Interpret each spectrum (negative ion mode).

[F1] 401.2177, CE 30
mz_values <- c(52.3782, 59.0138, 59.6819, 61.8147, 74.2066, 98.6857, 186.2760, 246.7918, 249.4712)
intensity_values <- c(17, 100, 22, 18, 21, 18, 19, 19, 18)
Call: Composition C20H33O8-; not identified further. This scan alone may not settle the call. Some main peaks are unassigned, so the spectrum may be mixed. The spectrum may be mixed. RT = 17.7 min

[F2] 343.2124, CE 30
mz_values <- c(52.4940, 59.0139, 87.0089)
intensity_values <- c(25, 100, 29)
ann <- c(NA, "C2H3O2-", "C3H3O3-")
Call: Composition C18H31O6-; not identified further. The spectrum may be mixed. RT = 17.7 min

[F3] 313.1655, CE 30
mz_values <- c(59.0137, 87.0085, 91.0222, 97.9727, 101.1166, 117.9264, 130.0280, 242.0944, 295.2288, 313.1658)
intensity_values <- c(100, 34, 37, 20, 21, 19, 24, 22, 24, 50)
ann <- c("C2H3O2-", "C3H3O3-", NA, NA, NA, NA, NA, NA, NA, "precursor")
Call: Ion formula probably C16H25O6-. This scan alone may not settle the call. The spectrum may be mixed. RT = 17.7 min

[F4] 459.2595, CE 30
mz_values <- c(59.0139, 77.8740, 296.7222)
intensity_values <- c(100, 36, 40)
ann <- c("C2H3O2-", NA, NA)
Call: Ion formula probably C23H39O9-. The spectrum may be mixed. RT = 17.7 min

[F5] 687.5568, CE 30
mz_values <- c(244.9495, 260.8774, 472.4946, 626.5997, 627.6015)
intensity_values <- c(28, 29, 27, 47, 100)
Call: Likely inorganic or metal-containing ion. RT = 17.7 min

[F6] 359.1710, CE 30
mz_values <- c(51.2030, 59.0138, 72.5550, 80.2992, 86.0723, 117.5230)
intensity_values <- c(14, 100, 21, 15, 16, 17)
ann <- c(NA, "C2H3O2-", NA, NA, NA, NA)
Call: Composition C17H27O8-; not identified further. This scan alone may not settle the call. RT = 17.7 min

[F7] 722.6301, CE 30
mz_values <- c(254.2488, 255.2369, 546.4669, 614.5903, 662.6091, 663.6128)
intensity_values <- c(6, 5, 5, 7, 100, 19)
ann <- c("C16H32NO-", NA, NA, NA, "C42H80NO4-", NA)
Call: Tentatively the lipid Cer 42:2;O3 (C42H81NO4, [M+CH3COO]-). RT = 17.7 min

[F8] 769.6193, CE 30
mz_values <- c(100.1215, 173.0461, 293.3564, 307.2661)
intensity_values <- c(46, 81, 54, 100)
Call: Ion formula probably C45H85O9-. Another ion of the same compound would help confirm this. RT = 17.7 min

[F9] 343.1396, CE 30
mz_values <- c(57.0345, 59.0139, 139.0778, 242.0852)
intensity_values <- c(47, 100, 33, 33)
ann <- c("C3H5O-", "C2H3O2-", NA, NA)
Call: Ion formula probably C16H23O8-. The spectrum may be mixed. RT = 17.7 min

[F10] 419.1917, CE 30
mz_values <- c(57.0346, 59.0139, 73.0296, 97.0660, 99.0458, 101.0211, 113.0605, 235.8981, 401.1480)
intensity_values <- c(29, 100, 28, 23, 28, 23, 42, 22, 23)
ann <- c("C3H5O-", "C2H3O2-", "C3H5O2-", "C6H9O-", "C5H7O2-", NA, "C6H9O2-", NA, NA)
Call: Composition C19H31O10-; not identified further. This scan alone may not settle the call. The spectrum may be mixed. RT = 17.7 min

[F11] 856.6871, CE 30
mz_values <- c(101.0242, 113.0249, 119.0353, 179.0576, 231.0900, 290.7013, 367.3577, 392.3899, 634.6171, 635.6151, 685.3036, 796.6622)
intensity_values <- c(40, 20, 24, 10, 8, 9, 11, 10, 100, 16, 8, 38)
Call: Ion C49H94NO10-, likely [M+CH3COO]- of C47H91NO8; structure open. RT = 17.7 min

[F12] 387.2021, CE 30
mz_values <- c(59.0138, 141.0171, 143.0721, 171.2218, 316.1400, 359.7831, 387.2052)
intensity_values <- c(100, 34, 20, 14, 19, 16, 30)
ann <- c("C2H3O2-", NA, "C7H11O3-", NA, NA, NA, "precursor")
Call: Ion formula probably C19H31O8-. This scan alone may not settle the call. The spectrum may be mixed. RT = 17.7 min

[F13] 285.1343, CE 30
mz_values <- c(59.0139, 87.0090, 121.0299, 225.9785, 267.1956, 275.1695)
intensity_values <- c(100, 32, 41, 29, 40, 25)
ann <- c("C2H3O2-", "C3H3O3-", "C7H5O2-", NA, NA, NA)
Call: Ion formula probably C14H21O6-. The spectrum may be mixed. RT = 17.7 min

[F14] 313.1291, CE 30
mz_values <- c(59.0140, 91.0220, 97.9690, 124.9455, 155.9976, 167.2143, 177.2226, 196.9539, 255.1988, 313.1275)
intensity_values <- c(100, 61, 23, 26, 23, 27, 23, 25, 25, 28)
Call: Composition C15H21O7-; not identified further. Another ion of the same compound would help confirm this. The spectrum may be mixed. RT = 17.7 min

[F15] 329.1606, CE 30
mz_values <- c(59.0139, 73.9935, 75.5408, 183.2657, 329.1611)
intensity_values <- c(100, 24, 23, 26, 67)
ann <- c("C2H3O2-", NA, NA, NA, "precursor")
Call: Composition C16H25O7-; not identified further. This scan alone may not settle the call. The spectrum may be mixed. RT = 17.7 min

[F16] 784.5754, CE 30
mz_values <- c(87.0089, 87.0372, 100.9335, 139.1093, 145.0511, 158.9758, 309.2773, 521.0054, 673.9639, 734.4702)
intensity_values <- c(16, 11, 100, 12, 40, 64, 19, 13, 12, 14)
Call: No confident match or formula. RT = 17.7 min

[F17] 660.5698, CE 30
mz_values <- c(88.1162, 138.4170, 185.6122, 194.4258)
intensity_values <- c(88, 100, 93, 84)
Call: Ion formula probably C39H79ClNO4-. Another ion of the same compound would help confirm this. Some main peaks are unassigned, so the spectrum may be mixed. RT = 17.7 min

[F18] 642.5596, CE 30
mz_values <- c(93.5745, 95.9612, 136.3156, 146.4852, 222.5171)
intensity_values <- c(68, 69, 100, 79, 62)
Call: Composition C39H77ClNO3-; not identified further. Another ion of the same compound would help confirm this. Some main peaks are unassigned, so the spectrum may be mixed. RT = 17.7 min

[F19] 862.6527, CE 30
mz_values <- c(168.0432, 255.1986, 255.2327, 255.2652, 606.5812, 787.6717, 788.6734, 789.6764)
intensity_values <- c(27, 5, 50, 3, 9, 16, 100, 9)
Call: Composition C47H93NO10P-; not identified further. This scan alone may not settle the call. The spectrum may be mixed. RT = 17.7 min

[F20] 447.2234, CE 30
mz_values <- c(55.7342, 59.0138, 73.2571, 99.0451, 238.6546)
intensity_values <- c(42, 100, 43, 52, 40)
ann <- c(NA, "C2H3O2-", NA, "C5H7O2-", NA)
Call: Ion formula probably C21H35O10-. This scan alone may not settle the call. RT = 17.7 min

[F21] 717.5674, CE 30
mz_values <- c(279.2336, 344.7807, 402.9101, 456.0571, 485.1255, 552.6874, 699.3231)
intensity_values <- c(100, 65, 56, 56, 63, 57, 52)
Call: Ion formula probably C44H77O7-. Some main peaks are unassigned, so the spectrum may be mixed. RT = 17.7 min

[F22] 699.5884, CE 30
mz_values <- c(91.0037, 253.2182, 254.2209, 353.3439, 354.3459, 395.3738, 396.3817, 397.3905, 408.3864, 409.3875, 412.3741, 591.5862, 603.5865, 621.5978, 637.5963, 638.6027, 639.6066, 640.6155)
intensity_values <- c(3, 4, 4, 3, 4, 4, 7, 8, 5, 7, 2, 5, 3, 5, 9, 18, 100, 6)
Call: Likely inorganic or metal-containing ion. This scan alone may not settle the call. RT = 17.8 min

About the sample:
Source: Caenorhabditis elegans
Acquired on: Thermo Orbitrap ID-X Tribrid
This injection: method: negative mode lipidomics, C18; time: day 1 adult; material: whole worms (day 1 adults); genotype: wild type; medium: NGM plates with OP50, 51 mM NaCl; sample source: C.Elegans tissue
Dataset: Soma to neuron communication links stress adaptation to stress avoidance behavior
